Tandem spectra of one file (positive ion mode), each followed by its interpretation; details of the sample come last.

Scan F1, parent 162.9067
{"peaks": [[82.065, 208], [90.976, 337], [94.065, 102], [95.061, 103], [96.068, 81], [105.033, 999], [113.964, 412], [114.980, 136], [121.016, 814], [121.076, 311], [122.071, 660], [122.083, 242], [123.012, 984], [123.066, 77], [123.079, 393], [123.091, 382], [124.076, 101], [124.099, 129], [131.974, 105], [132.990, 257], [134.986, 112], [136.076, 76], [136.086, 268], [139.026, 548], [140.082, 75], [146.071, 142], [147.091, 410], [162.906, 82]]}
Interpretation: No formula scored well. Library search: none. Elutes at 150 s.

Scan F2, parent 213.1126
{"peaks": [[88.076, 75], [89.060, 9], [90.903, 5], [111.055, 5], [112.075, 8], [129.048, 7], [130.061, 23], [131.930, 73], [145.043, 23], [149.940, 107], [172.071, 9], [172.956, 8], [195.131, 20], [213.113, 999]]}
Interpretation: No formula scored well. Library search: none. Elutes at 153 s.

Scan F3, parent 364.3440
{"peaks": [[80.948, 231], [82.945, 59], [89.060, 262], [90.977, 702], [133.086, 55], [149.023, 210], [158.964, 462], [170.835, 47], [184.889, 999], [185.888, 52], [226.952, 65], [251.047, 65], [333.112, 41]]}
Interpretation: Ion formula probably C20H46NO4+. This scan alone may not settle the call. Much of the strong signal is not assigned to this ion. Elutes at 152 s.

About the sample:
Acquired on: Q Exactive
Method: C18 UHPLC, Q Exactive, positive mode
Run type: blank
Project: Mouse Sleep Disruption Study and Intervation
Tags: Sleep Disruption
